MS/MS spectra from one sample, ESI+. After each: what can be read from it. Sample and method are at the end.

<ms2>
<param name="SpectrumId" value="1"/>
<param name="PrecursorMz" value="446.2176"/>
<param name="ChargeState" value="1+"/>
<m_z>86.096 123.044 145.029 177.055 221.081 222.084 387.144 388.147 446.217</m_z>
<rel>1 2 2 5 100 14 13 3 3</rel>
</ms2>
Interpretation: Tentative composition C24H32NO7+. Retention time: 2.7 min.
Peak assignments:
  177.055 = C10H9O3+
  221.081 = C12H13O4+
  387.144 = C21H23O7+
  446.217 = C24H32NO7+ precursor

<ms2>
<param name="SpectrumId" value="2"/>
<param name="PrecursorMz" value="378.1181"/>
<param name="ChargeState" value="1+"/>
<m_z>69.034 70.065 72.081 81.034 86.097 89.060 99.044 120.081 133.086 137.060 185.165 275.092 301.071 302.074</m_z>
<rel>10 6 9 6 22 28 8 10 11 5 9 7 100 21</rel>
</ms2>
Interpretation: Tentative composition C18H20NO8+. Retention time: 2.8 min.
Peak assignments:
  69.034 = C4H5O+
  81.034 = C5H5O+
  89.060 = C4H9O2+
  99.044 = C5H7O2+
  133.086 = C6H13O3+
  137.060 = C8H9O2+
  275.092 = C15H15O5+
  301.071 = C16H13O6+

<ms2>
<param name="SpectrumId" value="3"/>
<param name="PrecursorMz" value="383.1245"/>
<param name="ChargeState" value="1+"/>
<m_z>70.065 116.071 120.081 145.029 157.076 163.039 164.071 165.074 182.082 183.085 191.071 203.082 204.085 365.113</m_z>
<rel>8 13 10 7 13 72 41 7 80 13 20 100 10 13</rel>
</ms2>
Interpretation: Likely formula C20H18N2O6 ([M+H]+, ion C20H19N2O6+). Retention time: 2.9 min.
Peak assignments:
  70.065 = C4H8N+
  116.071 = C5H10NO2+
  120.081 = C8H10N+
  145.029 = C9H5O2+
  157.076 = C10H9N2+
  163.039 = C9H7O3+
  164.071 = C9H10NO2+
  182.082 = C9H12NO3+
  191.071 = C11H11O3+
  203.082 = C11H11N2O2+
  365.113 = C20H17N2O5+

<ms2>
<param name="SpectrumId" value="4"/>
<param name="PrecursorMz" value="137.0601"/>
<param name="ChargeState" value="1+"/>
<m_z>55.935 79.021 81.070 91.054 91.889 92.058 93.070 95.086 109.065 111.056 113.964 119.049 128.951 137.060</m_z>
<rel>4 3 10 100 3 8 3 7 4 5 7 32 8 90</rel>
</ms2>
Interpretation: [M+H]+ of C8H8O2; best candidate, uncertain: Phenylacetic acid, O=C(O)Cc1ccccc1. Retention time: 3.0 min.
Peak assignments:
  81.070 = C6H9+
  91.054 = C7H7+
  119.049 = C8H7O+
  137.060 = C8H9O2+ precursor
Chance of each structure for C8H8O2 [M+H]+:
  Phenylacetic acid, O=C(O)Cc1ccccc1 67%
  2'-Hydroxyacetophenone, CC(=O)c1ccccc1O 5%
  3,4-Dihydroxystyrene, C=Cc1ccc(O)c(O)c1 4%
  other 24%

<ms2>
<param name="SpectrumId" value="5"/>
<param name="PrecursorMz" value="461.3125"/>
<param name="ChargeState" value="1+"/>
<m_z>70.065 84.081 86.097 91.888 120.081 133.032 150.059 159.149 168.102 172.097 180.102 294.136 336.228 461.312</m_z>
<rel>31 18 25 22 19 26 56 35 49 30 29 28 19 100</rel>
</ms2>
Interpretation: Small ions: 172.097 C8H14NO3+, 159.149 C8H19N2O+, 120.081 C8H10N+, 86.097 C5H12N+, 84.081 C5H10N+, 70.065 C4H8N+. Retention time: 3.1 min.

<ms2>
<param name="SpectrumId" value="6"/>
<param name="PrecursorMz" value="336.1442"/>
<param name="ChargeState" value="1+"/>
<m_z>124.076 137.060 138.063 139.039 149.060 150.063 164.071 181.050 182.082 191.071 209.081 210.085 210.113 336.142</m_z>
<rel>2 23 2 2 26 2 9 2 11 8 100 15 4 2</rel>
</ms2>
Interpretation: Ion formula C17H22NO6+; adduct and structure open. A better scan would help confirm this. Retention time: 3.1 min.
Peak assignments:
  137.060 = C8H9O2+
  149.060 = C9H9O2+
  164.071 = C9H10NO2+
  182.082 = C9H12NO3+
  191.071 = C11H11O3+
  209.081 = C11H13O4+
  336.142 = C17H22NO6+ precursor

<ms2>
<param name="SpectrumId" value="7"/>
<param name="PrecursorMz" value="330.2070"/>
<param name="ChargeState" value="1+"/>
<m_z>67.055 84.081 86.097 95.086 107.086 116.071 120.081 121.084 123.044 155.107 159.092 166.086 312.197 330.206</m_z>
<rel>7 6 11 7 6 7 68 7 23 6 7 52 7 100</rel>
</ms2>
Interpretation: Likely the lipid FA 11:2 amide of phenylalanine (C20H27NO3, [M+H]+). Retention time: 3.2 min.
Peak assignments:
  67.055 = C5H7+
  84.081 = C5H10N+
  86.097 = C5H12N+
  95.086 = C7H11+
  107.086 = C8H11+
  116.071 = C5H10NO2+
  120.081 = C8H10N+
  123.044 = C7H7O2+
  155.107 = C9H15O2+
  166.086 = C9H12NO2+
  312.197 = C20H26NO2+
  330.206 = C20H28NO3+ precursor

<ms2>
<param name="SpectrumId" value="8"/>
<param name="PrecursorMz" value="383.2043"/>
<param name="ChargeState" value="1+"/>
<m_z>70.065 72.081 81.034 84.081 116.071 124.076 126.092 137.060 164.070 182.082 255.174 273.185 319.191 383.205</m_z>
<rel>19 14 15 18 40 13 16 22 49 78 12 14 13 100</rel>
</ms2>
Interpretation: Small ions: 137.060 C8H9O2+, 126.092 C7H12NO+, 124.076 C7H10NO+, 116.071 C5H10NO2+, 84.081 C5H10N+, 81.034 C5H5O+, 72.081 C4H10N+, 70.065 C4H8N+. Retention time: 3.2 min.

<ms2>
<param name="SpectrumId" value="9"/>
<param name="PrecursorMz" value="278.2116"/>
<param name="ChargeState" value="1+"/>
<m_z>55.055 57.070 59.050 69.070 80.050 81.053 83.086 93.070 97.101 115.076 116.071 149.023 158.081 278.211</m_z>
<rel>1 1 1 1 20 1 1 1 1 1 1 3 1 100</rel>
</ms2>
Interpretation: Tentatively 12-pyridin-1-ium-1-yldodecanoic acid, O=C(O)CCCCCCCCCCC[n+]1ccccc1 or a related isomer (C17H28NO2, [M]+). Retention time: 3.3 min.
Peak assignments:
  55.055 = C4H7+
  57.070 = C4H9+
  59.050 = C3H7O+
  69.070 = C5H9+
  80.050 = C5H6N+
  83.086 = C6H11+
  93.070 = C7H9+
  97.101 = C7H13+
  115.076 = C6H11O2+
  116.071 = C5H10NO2+
  278.211 = C17H28NO2+ precursor
Chance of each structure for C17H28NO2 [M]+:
  12-pyridin-1-ium-1-yldodecanoic acid, O=C(O)CCCCCCCCCCC[n+]1ccccc1 63%
  other 37%

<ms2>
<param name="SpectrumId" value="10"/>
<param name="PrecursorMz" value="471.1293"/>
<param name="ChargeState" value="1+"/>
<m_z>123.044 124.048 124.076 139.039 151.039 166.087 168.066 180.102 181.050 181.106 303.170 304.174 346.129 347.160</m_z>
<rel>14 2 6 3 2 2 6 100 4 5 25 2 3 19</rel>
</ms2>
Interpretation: Small ions: 168.066 C8H10NO3+, 124.076 C7H10NO+, 123.044 C7H7O2+. Retention time: 3.4 min.

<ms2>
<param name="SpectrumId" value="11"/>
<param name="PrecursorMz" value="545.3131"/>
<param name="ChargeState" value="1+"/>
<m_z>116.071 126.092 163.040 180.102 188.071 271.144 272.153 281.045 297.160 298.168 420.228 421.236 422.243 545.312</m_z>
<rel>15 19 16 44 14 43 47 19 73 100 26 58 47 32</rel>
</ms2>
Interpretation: Small ions: 126.092 C7H12NO+, 116.071 C5H10NO2+. Retention time: 3.5 min.

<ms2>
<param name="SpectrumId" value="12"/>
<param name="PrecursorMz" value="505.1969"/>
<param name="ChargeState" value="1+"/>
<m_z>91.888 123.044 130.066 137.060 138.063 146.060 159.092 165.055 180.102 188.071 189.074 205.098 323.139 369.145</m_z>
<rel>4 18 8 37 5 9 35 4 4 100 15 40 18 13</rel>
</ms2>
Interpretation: Small ions: 159.092 C10H11N2+, 137.060 C8H9O2+, 130.066 C9H8N+, 123.044 C7H7O2+. Ranked ion formulas (unconfirmed): C28H29N2O7+ (score 0.50, explains 89%). Retention time: 3.6 min.

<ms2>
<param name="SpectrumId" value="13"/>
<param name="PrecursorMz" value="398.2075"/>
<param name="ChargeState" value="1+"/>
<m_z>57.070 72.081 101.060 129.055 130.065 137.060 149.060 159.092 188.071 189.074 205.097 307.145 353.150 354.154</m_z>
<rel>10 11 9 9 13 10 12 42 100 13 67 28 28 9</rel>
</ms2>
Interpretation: Tentative composition C22H28N3O4+. Retention time: 3.6 min.
Peak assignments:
  57.070 = C4H9+
  72.081 = C4H10N+
  101.060 = C5H9O2+
  129.055 = C6H9O3+
  130.065 = C9H8N+
  137.060 = C8H9O2+
  149.060 = C9H9O2+
  159.092 = C10H11N2+
  188.071 = C11H10NO2+
  205.097 = C11H13N2O2+
  307.145 = C19H19N2O2+
  353.150 = C20H21N2O4+

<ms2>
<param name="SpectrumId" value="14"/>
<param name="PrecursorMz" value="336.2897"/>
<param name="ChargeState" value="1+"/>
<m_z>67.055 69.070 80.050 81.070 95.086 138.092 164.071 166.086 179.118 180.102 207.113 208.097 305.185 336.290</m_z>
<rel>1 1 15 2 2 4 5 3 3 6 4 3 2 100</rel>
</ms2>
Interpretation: Likely formula C21H38NO2 ([M]+, ion C21H38NO2+). Retention time: 3.7 min.
Peak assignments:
  67.055 = C5H7+
  69.070 = C5H9+
  80.050 = C5H6N+
  81.070 = C6H9+
  95.086 = C7H11+
  138.092 = C8H12NO+
  166.086 = C9H12NO2+
  180.102 = C10H14NO2+
  336.290 = C21H38NO2+ precursor
Chance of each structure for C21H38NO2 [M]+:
  OCC(O)CCCCCCCCCCCCCC[n+]1ccccc1 (in silico) 20%
  other 80%

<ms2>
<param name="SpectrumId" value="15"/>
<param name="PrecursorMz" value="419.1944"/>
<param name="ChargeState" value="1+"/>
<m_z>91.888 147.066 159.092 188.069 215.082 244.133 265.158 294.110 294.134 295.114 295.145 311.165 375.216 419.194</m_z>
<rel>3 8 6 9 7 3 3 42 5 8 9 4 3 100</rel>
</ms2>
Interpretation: Tentative composition C23H28N2NaO4+. Retention time: 3.7 min.
Peak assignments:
  147.066 = C6H11O4+
  159.092 = C10H11N2+
  188.069 = C9H11NNaO2+
  215.082 = C12H11N2O2+
  244.133 = C15H18NO2+
  294.110 = C16H17NNaO3+
  294.134 = C16H19N2NaO2+•
  295.145 = C18H19N2O2+
  311.165 = C20H23O3+
  419.194 = C23H28N2NaO4+ precursor

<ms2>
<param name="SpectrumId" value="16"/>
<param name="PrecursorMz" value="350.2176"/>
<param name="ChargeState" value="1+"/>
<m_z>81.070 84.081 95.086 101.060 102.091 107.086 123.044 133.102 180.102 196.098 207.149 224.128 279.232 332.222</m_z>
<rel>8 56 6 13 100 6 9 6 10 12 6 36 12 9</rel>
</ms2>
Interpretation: Small ions: 133.102 C10H13+, 123.044 C7H7O2+, 107.086 C8H11+, 102.091 C5H12NO+, 101.060 C5H9O2+, 95.086 C7H11+, 84.081 C5H10N+, 81.070 C6H9+. Ranked ion formulas (unconfirmed): C16H32NO7+ (score 0.27, explains 70%). Retention time: 3.8 min.

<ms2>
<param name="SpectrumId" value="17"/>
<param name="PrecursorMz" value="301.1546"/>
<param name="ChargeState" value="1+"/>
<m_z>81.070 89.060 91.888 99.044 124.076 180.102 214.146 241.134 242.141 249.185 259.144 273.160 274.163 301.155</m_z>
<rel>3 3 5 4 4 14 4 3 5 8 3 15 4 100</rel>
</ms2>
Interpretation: Tentative composition C17H21N2O3+. May be an in-source fragment. Retention time: 3.9 min.
Peak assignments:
  81.070 = C6H9+
  99.044 = C5H7O2+
  124.076 = C7H10NO+
  180.102 = C10H14NO2+
  214.146 = C14H18N2+•
  241.134 = C15H17N2O+
  242.141 = C15H18N2O+•
  259.144 = C15H19N2O2+
  273.160 = C16H21N2O2+
  301.155 = C17H21N2O3+ precursor

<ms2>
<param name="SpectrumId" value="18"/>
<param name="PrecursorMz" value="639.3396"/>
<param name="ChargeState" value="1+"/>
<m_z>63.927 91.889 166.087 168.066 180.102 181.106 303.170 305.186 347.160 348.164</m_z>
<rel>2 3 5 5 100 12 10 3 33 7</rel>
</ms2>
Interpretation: Likely formula C34H46N4O8 ([M+H]+, ion C34H47N4O8+). Class: Tetrapyrroles and derivatives. Retention time: 3.9 min.
Peak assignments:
  166.087 = C9H12NO2+
  168.066 = C8H10NO3+
  180.102 = C10H14NO2+
  303.170 = C17H23N2O3+
  347.160 = C18H23N2O5+

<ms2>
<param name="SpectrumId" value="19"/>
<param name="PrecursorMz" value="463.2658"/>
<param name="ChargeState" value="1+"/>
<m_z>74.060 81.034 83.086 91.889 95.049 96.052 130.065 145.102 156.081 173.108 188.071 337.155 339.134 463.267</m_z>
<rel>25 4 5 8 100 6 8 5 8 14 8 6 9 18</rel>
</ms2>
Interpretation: Small ions: 173.108 C11H13N2+, 156.081 C11H10N+, 145.102 C11H13+, 130.065 C9H8N+, 95.049 C6H7O+, 74.060 C3H8NO+. Retention time: 4.0 min.

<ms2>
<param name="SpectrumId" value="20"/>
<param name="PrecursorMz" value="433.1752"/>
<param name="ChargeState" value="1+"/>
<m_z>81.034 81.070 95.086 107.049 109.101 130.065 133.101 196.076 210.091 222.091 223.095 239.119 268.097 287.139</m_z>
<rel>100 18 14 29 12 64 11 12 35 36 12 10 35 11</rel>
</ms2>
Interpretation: Small ions: 133.101 C10H13+, 130.065 C9H8N+, 109.101 C8H13+, 107.049 C7H7O+, 95.086 C7H11+, 81.070 C6H9+, 81.034 C5H5O+. Ranked ion formulas (unconfirmed): C17H29N4O7S+ (score 0.33, explains 93%); C25H25N2O5+ (score 0.08, explains 89%). Retention time: 4.0 min.

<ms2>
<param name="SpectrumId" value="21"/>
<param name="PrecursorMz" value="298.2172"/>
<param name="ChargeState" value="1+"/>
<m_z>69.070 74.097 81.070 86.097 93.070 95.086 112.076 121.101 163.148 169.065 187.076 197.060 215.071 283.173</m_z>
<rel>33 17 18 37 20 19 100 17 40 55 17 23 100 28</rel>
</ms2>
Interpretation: Small ions: 163.148 C12H19+, 121.101 C9H13+, 112.076 C6H10NO+, 95.086 C7H11+, 93.070 C7H9+, 86.097 C5H12N+, 81.070 C6H9+, 74.097 C4H12N+, 69.070 C5H9+. Retention time: 4.1 min.

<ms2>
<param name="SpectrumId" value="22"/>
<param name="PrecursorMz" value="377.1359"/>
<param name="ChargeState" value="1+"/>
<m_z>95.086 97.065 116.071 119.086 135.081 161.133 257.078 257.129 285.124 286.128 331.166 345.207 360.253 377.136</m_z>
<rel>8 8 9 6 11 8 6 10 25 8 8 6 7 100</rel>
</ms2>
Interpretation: Small ions: 161.133 C12H17+, 135.081 C9H11O+, 119.086 C9H11+, 116.071 C5H10NO2+, 97.065 C6H9O+, 95.086 C7H11+. Retention time: 4.1 min.

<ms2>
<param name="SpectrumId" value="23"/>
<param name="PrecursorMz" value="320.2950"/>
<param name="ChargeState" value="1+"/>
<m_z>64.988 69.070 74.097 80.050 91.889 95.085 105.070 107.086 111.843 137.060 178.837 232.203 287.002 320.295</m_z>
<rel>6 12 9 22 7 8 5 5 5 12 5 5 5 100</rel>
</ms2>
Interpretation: Ion formula C21H38NO+; adduct and structure open. A better scan would help confirm this. Retention time: 4.6 min.

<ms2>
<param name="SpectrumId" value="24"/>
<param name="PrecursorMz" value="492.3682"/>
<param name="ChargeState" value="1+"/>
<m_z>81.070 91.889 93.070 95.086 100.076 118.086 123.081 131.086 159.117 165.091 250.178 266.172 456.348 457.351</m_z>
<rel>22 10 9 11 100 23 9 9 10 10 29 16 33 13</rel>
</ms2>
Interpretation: Likely Val-UDCA, CC(C)C(NC(=O)CCC(C)C1CCC2C3C(O)CC4CC(O)CCC4(C)C3CCC12C)C(=O)O or a close isomer (C29H49NO5, [M+H]+). Class: Steroids and steroid derivatives. Retention time: 4.6 min.
Peak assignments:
  81.070 = C6H9+
  93.070 = C7H9+
  95.086 = C7H11+
  100.076 = C5H10NO+
  118.086 = C5H12NO2+
  123.081 = C8H11O+
  131.086 = C10H11+
  159.117 = C12H15+
  165.091 = C10H13O2+
  456.348 = C29H46NO3+

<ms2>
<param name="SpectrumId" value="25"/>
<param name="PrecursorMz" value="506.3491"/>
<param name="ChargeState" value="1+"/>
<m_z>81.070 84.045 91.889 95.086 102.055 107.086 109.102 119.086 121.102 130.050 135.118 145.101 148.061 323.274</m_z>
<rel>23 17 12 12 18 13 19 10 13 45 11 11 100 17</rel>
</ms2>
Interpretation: Tentatively glutamylolithocholic acid, CC(CCC(=O)NC(CCC(=O)O)C(=O)O)C1CCC2C3CCC4CC(O)CCC4(C)C3CCC12C or a related isomer (C29H47NO6, [M+H]+). Retention time: 4.9 min.
Peak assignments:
  81.070 = C6H9+
  84.045 = C4H6NO+
  95.086 = C7H11+
  102.055 = C4H8NO2+
  107.086 = C8H11+
  109.102 = C8H13+
  119.086 = C9H11+
  121.102 = C9H13+
  130.050 = C5H8NO3+
  135.118 = C10H15+
  145.101 = C11H13+
  148.061 = C5H10NO4+
  323.274 = C24H35+
Chance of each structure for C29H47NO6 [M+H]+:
  glutamylolithocholic acid, CC(CCC(=O)NC(CCC(=O)O)C(=O)O)C1CCC2C3CCC4CC(O)CCC4(C)C3CCC12C 22%
  other 78%

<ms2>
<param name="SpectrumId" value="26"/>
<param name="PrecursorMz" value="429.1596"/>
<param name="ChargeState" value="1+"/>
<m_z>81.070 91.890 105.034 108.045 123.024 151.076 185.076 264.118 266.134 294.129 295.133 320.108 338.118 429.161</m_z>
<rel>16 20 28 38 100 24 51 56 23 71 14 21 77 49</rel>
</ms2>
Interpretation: Small ions: 151.076 C9H11O2+, 108.045 C6H6NO+, 81.070 C6H9+. Retention time: 5.0 min.

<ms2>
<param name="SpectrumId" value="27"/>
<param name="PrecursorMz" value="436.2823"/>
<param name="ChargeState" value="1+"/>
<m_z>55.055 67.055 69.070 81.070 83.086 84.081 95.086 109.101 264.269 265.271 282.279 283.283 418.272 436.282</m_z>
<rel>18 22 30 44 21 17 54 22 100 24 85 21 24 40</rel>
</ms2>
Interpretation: A weak lead: LPE O-16:2, C21H42NO6P, [M+H]+. Retention time: 5.1 min.
Peak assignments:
  55.055 = C4H7+
  67.055 = C5H7+
  69.070 = C5H9+
  81.070 = C6H9+
  83.086 = C6H11+
  84.081 = C5H10N+
  95.086 = C7H11+
  109.101 = C8H13+
  264.269 = C18H34N+
  282.279 = C18H36NO+
  418.272 = C21H41NO5P+
  436.282 = C21H43NO6P+ precursor

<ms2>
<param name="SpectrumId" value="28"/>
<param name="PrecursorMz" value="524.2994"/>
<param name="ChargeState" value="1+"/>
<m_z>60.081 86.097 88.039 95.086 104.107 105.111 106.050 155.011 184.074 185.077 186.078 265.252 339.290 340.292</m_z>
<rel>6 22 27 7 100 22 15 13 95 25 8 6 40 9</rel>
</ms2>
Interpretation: Likely the lipid LPS 18:1 (C24H46NO9P, [M+H]+). Retention time: 5.5 min.
Peak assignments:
  60.081 = C3H10N+
  86.097 = C5H12N+
  88.039 = C3H6NO2+
  95.086 = C7H11+
  104.107 = C5H14NO+
  106.050 = C3H8NO3+
  155.011 = C3H8O5P+
  184.074 = C5H15NO4P+
  265.252 = C18H33O+
  339.290 = C21H39O3+

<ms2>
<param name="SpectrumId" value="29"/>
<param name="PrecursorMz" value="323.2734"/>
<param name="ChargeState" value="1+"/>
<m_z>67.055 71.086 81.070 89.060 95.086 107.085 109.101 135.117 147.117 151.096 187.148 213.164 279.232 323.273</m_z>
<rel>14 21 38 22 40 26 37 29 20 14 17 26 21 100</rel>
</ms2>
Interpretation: Tentative composition C24H35+. Retention time: 5.8 min.
Peak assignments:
  67.055 = C5H7+
  71.086 = C5H11+
  81.070 = C6H9+
  95.086 = C7H11+
  107.085 = C8H11+
  109.101 = C8H13+
  135.117 = C10H15+
  147.117 = C11H15+
  187.148 = C14H19+
  213.164 = C16H21+
  323.273 = C24H35+ precursor
